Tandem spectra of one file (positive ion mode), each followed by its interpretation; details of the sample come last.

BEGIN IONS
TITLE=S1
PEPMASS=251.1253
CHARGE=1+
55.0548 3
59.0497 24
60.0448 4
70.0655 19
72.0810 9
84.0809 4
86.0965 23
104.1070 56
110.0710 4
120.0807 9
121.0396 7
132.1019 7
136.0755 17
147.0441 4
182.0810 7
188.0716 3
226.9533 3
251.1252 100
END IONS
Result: Small ions: 110.0710 C5H8N3+, 104.1070 C5H14NO+, 86.0965 C5H12N+, 84.0809 C5H10N+, 72.0810 C4H10N+, 70.0655 C4H8N+, 60.0448 C2H6NO+, 59.0497 C3H7O+, 55.0548 C4H7+. Commonly read as 104.1070 (choline), 86.0965 (leucine or isoleucine immonium), 70.0655 (proline immonium), though other structures fit. It comes off at 2.2 min.

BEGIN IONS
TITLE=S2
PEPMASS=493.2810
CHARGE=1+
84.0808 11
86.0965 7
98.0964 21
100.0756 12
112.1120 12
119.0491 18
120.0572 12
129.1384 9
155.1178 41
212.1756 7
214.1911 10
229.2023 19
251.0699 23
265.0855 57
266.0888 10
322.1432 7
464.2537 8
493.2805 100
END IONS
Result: [M+H]+ of C28H36N4O4; a weak lead is O=C1C2c3cc(ccc3OC2c2ccc(O)cc2)C2CC(O)=NCCCN1CCCCNCCCN2 or something close to it. Likely class: 2-arylbenzofuran flavonoids. It comes off at 2.2 min.
Peak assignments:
- 84.0808: C5H10N+
- 86.0965: C5H12N+
- 98.0964: C6H12N+
- 100.0756: C5H10NO+
- 112.1120: C7H14N+
- 119.0491: C8H7O+
- 120.0572: C8H8O+•
- 129.1384: C7H17N2+
- 155.1178: C8H15N2O+
- 212.1756: C11H22N3O+
- 214.1911: C11H24N3O+
- 229.2023: C11H25N4O+
- 251.0699: C16H11O3+
- 265.0855: C17H13O3+
- 322.1432: C20H20NO3+ loss of C8H17N3O
- 464.2537: C27H34N3O4+ loss of CH3N
- 493.2805: precursor
Chance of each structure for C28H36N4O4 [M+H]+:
- O=C1C2c3cc(ccc3OC2c2ccc(O)cc2)C2CC(O)=NCCCN1CCCCNCCCN2: 0.35
- O=C1CC2NCCCNCCCCN(CCCN1)C(=O)C=Cc1ccc(O)c(c1)Oc1ccc2cc1: 0.12
- O=C1CC2NCCCNCCCCN(CCCN1)C(=O)C1c3c(cccc32)OC1c1ccc(O)cc1: 0.11
- O=C1CC2NCCCCNCCCN(CCCN1)C(=O)C1c3cc2ccc3OC1c1ccc(O)cc1: 0.06
- other: 0.36

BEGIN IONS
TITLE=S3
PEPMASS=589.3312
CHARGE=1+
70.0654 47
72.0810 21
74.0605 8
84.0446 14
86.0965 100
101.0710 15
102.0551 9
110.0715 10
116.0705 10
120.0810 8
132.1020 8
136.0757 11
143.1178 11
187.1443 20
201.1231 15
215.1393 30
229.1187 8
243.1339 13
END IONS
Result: Small ions: 116.0705 C5H10NO2+, 102.0551 C4H8NO2+, 101.0710 C4H9N2O+, 86.0965 C5H12N+, 84.0446 C4H6NO+, 74.0605 C3H8NO+, 72.0810 C4H10N+, 70.0654 C4H8N+. Commonly read as 86.0965 (leucine or isoleucine immonium), 70.0654 (proline immonium), though other structures fit. It comes off at 2.2 min.

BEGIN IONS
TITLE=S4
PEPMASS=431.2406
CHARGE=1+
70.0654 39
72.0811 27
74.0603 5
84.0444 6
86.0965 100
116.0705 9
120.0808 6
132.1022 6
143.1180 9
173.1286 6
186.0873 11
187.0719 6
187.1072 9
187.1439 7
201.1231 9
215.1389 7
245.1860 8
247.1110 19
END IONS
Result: Small ions: 132.1022 C6H14NO2+, 116.0705 C5H10NO2+, 86.0965 C5H12N+, 84.0444 C4H6NO+, 74.0603 C3H8NO+, 72.0811 C4H10N+, 70.0654 C4H8N+. Commonly read as 86.0965 (leucine or isoleucine immonium), 70.0654 (proline immonium), though other structures fit. It comes off at 2.2 min.

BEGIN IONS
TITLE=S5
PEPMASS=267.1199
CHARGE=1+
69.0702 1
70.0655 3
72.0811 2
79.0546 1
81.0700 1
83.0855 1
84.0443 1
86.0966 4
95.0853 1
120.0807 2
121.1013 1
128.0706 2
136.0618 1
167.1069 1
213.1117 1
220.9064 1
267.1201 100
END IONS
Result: Small ions: 121.1013 C9H13+, 95.0853 C7H11+, 86.0966 C5H12N+, 84.0443 C4H6NO+, 83.0855 C6H11+, 81.0700 C6H9+, 79.0546 C6H7+, 72.0811 C4H10N+, 70.0655 C4H8N+, 69.0702 C5H9+. Commonly read as 86.0966 (leucine or isoleucine immonium), 70.0655 (proline immonium), though other structures fit. It comes off at 2.2 min.

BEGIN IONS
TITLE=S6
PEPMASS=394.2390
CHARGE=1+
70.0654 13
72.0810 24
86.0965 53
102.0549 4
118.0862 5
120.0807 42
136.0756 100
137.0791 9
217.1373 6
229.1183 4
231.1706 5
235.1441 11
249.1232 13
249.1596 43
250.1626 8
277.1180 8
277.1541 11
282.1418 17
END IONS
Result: Small ions: 86.0965 C5H12N+, 72.0810 C4H10N+, 70.0654 C4H8N+. Commonly read as 86.0965 (leucine or isoleucine immonium), though other structures fit. It comes off at 2.2 min.

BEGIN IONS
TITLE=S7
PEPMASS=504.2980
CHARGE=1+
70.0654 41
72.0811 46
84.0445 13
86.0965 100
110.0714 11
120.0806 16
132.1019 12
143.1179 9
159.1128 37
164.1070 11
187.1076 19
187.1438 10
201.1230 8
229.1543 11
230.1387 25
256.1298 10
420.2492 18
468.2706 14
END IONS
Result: Small ions: 86.0965 C5H12N+, 84.0445 C4H6NO+, 72.0811 C4H10N+, 70.0654 C4H8N+. Commonly read as 86.0965 (leucine or isoleucine immonium), 70.0654 (proline immonium), though other structures fit. It comes off at 2.2 min.

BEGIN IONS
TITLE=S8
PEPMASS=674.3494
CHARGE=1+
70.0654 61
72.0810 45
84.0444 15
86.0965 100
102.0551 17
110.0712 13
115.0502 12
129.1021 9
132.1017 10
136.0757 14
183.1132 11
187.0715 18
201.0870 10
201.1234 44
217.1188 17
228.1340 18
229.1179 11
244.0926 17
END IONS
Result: Small ions: 115.0502 C4H7N2O2+, 102.0551 C4H8NO2+, 86.0965 C5H12N+, 84.0444 C4H6NO+, 72.0810 C4H10N+, 70.0654 C4H8N+. Commonly read as 86.0965 (leucine or isoleucine immonium), 70.0654 (proline immonium), though other structures fit. It comes off at 2.3 min.

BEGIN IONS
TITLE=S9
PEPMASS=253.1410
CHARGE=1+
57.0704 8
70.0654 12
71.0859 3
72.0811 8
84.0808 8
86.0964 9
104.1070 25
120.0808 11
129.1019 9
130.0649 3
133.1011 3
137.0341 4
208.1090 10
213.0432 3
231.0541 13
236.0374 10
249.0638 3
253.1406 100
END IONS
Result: Small ions: 130.0649 C9H8N+, 104.1070 C5H14NO+, 86.0964 C5H12N+, 84.0808 C5H10N+, 72.0811 C4H10N+, 71.0859 C5H11+, 70.0654 C4H8N+, 57.0704 C4H9+. Commonly read as 104.1070 (choline), 86.0964 (leucine or isoleucine immonium), 84.0808 (lysine or pipecolate immonium), though other structures fit. It comes off at 2.3 min.

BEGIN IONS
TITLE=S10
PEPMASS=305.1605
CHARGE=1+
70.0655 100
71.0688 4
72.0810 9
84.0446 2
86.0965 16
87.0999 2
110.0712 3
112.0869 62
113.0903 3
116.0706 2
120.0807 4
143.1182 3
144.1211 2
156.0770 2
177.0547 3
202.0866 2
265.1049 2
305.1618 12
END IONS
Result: Tentative composition C15H21N4O3+. It comes off at 2.3 min.
Peak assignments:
- 70.0655: C4H8N+
- 72.0810: C4H10N+
- 86.0965: C5H12N+
- 112.0869: C5H10N3+ loss of C10H11NO3
- 305.1618: precursor
Chance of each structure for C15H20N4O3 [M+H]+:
- COc1cc(C=CC(=O)NC2CCCN2C(=N)N)ccc1O (in silico): 0.13
- other: 0.87

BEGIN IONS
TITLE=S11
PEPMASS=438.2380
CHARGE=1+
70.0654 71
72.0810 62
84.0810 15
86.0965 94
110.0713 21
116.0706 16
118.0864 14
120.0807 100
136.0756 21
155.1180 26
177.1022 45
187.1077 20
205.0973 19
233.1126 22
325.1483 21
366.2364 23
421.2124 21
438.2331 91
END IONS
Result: Mass differences fit NH3 to 421.2124. Tentative formulas, best first: C25H32N3O4+ (88% of fragment height). Top candidate: [M+H]+ of C25H31N3O4. Assuming C25H32N3O4+: peaks explained: 421.2124 C25H29N2O4+, 205.0973 C11H13N2O2+, 187.1077 C8H15N2O3+, 177.1022 C10H13N2O+, 155.1180 C8H15N2O+, 136.0756 C8H10NO+, 118.0864 C5H12NO2+, 116.0706 C5H10NO2+, 110.0713 C5H8N3+, 86.0965 C5H12N+, 84.0810 C5H10N+, 72.0810 C4H10N+, 70.0654 C4H8N+. It comes off at 2.3 min.

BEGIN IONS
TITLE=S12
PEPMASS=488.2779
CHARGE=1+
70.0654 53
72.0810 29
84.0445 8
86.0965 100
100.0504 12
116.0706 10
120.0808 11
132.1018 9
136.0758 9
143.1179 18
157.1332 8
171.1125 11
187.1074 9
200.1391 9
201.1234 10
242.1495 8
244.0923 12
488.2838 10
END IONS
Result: Tentative composition C26H38N3O6+. Another ion of the same compound would help confirm this. It comes off at 2.3 min.
Peak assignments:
- 70.0654: C4H8N+
- 72.0810: C4H10N+
- 84.0445: C4H6NO+
- 86.0965: C5H12N+
- 100.0504: C3H6N3O+
- 116.0706: C5H10NO2+
- 132.1018: C6H14NO2+
- 136.0758: C8H10NO+
- 143.1179: C7H15N2O+
- 157.1332: C8H17N2O+
- 171.1125: C8H15N2O2+
- 187.1074: C8H15N2O3+
- 200.1391: C9H18N3O2+
- 201.1234: C9H17N2O3+
- 242.1495: C11H20N3O3+
- 244.0923: C9H14N3O5+

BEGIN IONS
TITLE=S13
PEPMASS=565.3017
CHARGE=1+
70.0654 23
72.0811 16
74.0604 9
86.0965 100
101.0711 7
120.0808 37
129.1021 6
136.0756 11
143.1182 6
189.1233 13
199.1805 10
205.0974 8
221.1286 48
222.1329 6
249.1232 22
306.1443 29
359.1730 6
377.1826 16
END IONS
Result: Small ions: 143.1182 C7H15N2O+, 101.0711 C4H9N2O+, 86.0965 C5H12N+, 74.0604 C3H8NO+, 72.0811 C4H10N+, 70.0654 C4H8N+. Commonly read as 86.0965 (leucine or isoleucine immonium), 70.0654 (proline immonium), though other structures fit. It comes off at 2.3 min.

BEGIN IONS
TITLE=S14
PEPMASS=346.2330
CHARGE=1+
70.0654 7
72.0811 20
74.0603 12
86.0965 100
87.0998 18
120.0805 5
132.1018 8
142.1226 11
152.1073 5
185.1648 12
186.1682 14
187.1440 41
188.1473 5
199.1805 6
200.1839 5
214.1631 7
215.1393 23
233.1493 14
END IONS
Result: [M+H]+ of C16H31N3O5; a weak lead is Thr-Leu-Ile, CCC(C)C(NC(=O)C(CC(C)C)NC(=O)C(N)C(C)O)C(=O)O or something close to it. It comes off at 2.3 min.
Peak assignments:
- 70.0654: C4H8N+
- 72.0811: C4H10N+
- 74.0603: C3H8NO+
- 86.0965: C5H12N+
- 132.1018: C6H14NO2+
- 142.1226: C8H16NO+
- 152.1073: C9H14NO+ loss of C7H18N2O4
- 185.1648: C10H21N2O+ loss of C6H11NO4
- 187.1440: C9H19N2O2+ loss of C7H13NO3
- 199.1805: C11H23N2O+ loss of C5H9NO4
- 215.1393: C10H19N2O3+ loss of C6H13NO2
- 233.1493: C10H21N2O4+ loss of C6H11NO

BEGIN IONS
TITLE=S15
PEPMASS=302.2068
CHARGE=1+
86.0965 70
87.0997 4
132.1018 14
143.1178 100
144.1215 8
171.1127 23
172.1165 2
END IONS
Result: [M+H]+ of C14H27N3O4; a weak lead is Gly-Leu-Ile, CCC(C)C(NC(=O)C(CC(C)C)NC(=O)CN)C(=O)O or something close to it. It comes off at 2.3 min.
Peak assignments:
- 86.0965: C5H12N+
- 132.1018: C6H14NO2+ loss of C8H14N2O2
- 143.1178: C7H15N2O+ loss of C7H13NO3
- 171.1127: C8H15N2O2+ loss of C6H13NO2
Chance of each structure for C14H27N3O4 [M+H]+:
- Gly-Ile-Ile, CCC(C)C(NC(=O)C(NC(=O)CN)C(C)CC)C(=O)O: 0.17
- Gly-Leu-Ile, CCC(C)C(NC(=O)C(CC(C)C)NC(=O)CN)C(=O)O: 0.05
- Gly-Ile-Leu, CCC(C)C(NC(=O)CN)C(=O)NC(CC(C)C)C(=O)O: 0.04
- other: 0.74

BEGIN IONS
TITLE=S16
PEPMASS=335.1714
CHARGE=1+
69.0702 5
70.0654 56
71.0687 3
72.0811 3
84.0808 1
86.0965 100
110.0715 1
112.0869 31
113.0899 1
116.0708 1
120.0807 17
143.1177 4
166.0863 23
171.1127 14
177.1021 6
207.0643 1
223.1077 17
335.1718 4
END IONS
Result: Tentative composition C16H23N4O4+. It comes off at 2.3 min.
Peak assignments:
- 69.0702: C5H9+
- 70.0654: C4H8N+
- 86.0965: C5H12N+
- 112.0869: C5H10N3+
- 143.1177: C7H15N2O+ loss of C9H8N2O3
- 166.0863: C9H12NO2+ loss of C7H11N3O2
- 171.1127: C8H15N2O2+ loss of C8H8N2O2
- 177.1021: C10H13N2O+ loss of C6H10N2O3
- 223.1077: C11H15N2O3+ loss of C5H8N2O
- 335.1718: precursor

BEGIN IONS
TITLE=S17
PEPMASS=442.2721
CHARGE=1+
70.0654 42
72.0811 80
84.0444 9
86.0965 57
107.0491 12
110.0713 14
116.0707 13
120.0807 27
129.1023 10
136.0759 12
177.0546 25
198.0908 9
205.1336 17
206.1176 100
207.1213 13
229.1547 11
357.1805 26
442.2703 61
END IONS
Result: Likely formula C25H35N3O4 ([M+H]+, ion C25H36N3O4+). Likely class: Phenols. It comes off at 2.3 min.
Peak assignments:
- 70.0654: C4H8N+
- 72.0811: C4H10N+
- 84.0444: C4H6NO+
- 86.0965: C5H12N+
- 107.0491: C7H7O+
- 110.0713: C5H8N3+
- 116.0707: C5H10NO2+
- 129.1023: C6H13N2O+
- 136.0759: C8H10NO+
- 177.0546: C10H9O3+
- 198.0908: C13H12NO+
- 205.1336: C12H17N2O+
- 206.1176: C12H16NO2+
- 229.1547: C11H21N2O3+
- 357.1805: C20H25N2O4+ loss of C5H11N
- 442.2703: precursor
Chance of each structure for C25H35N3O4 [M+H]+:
- NCCCCN(CCCNC(=O)CCc1ccc(O)cc1)C(=O)CCc1ccc(O)cc1 (in silico): 0.09
- O=C(CCc1ccc(O)cc1)NCCCCNCCCNC(=O)CCc1ccc(O)cc1 (in silico): 0.05
- other: 0.86

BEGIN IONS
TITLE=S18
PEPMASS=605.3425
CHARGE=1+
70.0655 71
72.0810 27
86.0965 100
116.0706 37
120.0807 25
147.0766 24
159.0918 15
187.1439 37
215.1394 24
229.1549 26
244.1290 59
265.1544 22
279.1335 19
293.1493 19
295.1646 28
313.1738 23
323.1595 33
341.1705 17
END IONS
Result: Likely formula C27H48N4O11 ([M+H]+, ion C27H49N4O11+). A better scan would help confirm this. It comes off at 2.3 min.
Peak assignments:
- 70.0655: C4H8N+
- 72.0810: C4H10N+
- 86.0965: C5H12N+
- 116.0706: C5H10NO2+
- 147.0766: C5H11N2O3+
- 159.0918: C10H11N2+
- 187.1439: C9H19N2O2+
- 215.1394: C10H19N2O3+
- 229.1549: C11H21N2O3+
- 244.1290: C10H18N3O4+
- 265.1544: C14H21N2O3+
- 279.1335: C14H19N2O4+
- 293.1493: C15H21N2O4+
- 295.1646: C15H23N2O4+
- 323.1595: C16H23N2O5+
- 341.1705: C16H25N2O6+

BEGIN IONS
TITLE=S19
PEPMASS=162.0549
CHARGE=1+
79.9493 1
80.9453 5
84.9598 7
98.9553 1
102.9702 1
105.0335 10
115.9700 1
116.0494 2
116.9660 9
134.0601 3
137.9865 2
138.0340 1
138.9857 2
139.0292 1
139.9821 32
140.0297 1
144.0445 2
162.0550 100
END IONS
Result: Tentative composition C9H8NO2+. May be an in-source fragment. It comes off at 2.3 min.

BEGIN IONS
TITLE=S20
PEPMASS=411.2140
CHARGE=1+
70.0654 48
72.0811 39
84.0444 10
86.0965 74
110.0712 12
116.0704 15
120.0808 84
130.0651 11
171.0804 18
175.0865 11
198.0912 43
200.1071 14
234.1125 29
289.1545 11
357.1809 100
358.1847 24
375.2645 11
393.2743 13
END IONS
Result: Likely formula C20H30N2O7 ([M+H]+, ion C20H31N2O7+). Likely class: Carboxylic acids and derivatives. It comes off at 2.3 min.
Peak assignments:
- 70.0654: C4H8N+
- 72.0811: C4H10N+
- 84.0444: C4H6NO+
- 86.0965: C5H12N+
- 116.0704: C5H10NO2+
- 130.0651: C9H8N+
- 171.0804: C12H11O+
- 175.0865: C10H11N2O+
- 198.0912: C13H12NO+
- 200.1071: C13H14NO+
- 234.1125: C13H16NO3+ loss of C7H15NO4
- 289.1545: C16H21N2O3+ loss of C4H10O4
- 357.1809: C20H25N2O4+ loss of 3 H2O

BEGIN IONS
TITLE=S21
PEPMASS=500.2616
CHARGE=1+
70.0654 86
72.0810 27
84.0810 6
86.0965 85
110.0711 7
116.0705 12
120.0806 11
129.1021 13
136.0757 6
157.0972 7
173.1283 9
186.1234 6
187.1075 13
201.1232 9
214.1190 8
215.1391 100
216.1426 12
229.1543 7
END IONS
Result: Small ions: 116.0705 C5H10NO2+, 86.0965 C5H12N+, 84.0810 C5H10N+, 72.0810 C4H10N+, 70.0654 C4H8N+. Commonly read as 86.0965 (leucine or isoleucine immonium), 70.0654 (proline immonium), though other structures fit. It comes off at 2.3 min.

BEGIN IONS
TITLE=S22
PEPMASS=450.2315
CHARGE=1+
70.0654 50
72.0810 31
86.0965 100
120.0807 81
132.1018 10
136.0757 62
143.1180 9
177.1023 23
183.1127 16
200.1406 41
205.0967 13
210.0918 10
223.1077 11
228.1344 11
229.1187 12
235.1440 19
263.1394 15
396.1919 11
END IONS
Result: Likely formula C21H31N5O6 ([M+H]+, ion C21H32N5O6+). A better scan would help confirm this. It comes off at 2.3 min.
Peak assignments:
- 70.0654: C4H8N+
- 72.0810: C4H10N+
- 86.0965: C5H12N+
- 132.1018: C6H14NO2+
- 136.0757: C8H10NO+
- 143.1180: C7H15N2O+
- 177.1023: C10H13N2O+
- 183.1127: C9H15N2O2+
- 205.0967: C11H13N2O2+
- 210.0918: C14H12NO+
- 223.1077: C11H15N2O3+
- 228.1344: C10H18N3O3+
- 229.1187: C10H17N2O4+
- 235.1440: C13H19N2O2+
- 263.1394: C14H19N2O3+ loss of C7H13N3O3
Chance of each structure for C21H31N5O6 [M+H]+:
- CC(NC(=O)C(Cc1ccccc1)NC(=O)C(N)CC(N)=O)C(=O)NC(C(=O)O)C(C)C (in silico): 0.11
- other: 0.89

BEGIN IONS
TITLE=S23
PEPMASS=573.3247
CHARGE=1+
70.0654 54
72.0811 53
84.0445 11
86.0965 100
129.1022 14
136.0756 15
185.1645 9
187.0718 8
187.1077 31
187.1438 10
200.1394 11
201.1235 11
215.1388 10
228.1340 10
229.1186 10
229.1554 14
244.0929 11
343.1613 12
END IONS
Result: Likely formula C25H41N5O9 ([M+NH4]+, ion C25H45N6O9+). Another ion of the same compound would help confirm this. It comes off at 2.3 min.
Peak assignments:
- 70.0654: C4H8N+
- 72.0811: C4H10N+
- 84.0445: C4H6NO+
- 86.0965: C5H12N+
- 129.1022: C6H13N2O+
- 136.0756: C8H10NO+
- 185.1645: C10H21N2O+
- 187.1077: C8H15N2O3+
- 187.1438: C9H19N2O2+
- 200.1394: C9H18N3O2+
- 201.1235: C9H17N2O3+
- 215.1388: C10H19N2O3+
- 228.1340: C10H18N3O3+
- 229.1554: C11H21N2O3+
- 244.0929: C9H14N3O5+
- 343.1613: C14H23N4O6+

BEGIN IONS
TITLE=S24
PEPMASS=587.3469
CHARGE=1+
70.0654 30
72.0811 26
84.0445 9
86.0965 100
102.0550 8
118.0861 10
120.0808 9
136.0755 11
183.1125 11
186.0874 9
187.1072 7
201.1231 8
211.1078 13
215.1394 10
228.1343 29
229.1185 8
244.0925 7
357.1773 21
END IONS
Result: Small ions: 118.0861 C5H12NO2+, 102.0550 C4H8NO2+, 86.0965 C5H12N+, 84.0445 C4H6NO+, 72.0811 C4H10N+, 70.0654 C4H8N+. Commonly read as 86.0965 (leucine or isoleucine immonium), 70.0654 (proline immonium), though other structures fit. It comes off at 2.4 min.

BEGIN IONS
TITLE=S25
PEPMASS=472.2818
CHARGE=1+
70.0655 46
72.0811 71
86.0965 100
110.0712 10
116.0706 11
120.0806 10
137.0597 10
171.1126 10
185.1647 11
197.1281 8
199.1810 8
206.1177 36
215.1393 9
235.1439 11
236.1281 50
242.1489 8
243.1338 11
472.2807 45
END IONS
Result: Small ions: 116.0706 C5H10NO2+, 86.0965 C5H12N+, 72.0811 C4H10N+, 70.0655 C4H8N+. Commonly read as 86.0965 (leucine or isoleucine immonium), 70.0655 (proline immonium), though other structures fit. Tentative formulas, best first: C26H38N3O5+ (100% of fragment height); C23H42N3O5S+ (100% of fragment height). It comes off at 2.4 min.

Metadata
Organism: Mus musculus
Instrument: Q Exactive
Preparation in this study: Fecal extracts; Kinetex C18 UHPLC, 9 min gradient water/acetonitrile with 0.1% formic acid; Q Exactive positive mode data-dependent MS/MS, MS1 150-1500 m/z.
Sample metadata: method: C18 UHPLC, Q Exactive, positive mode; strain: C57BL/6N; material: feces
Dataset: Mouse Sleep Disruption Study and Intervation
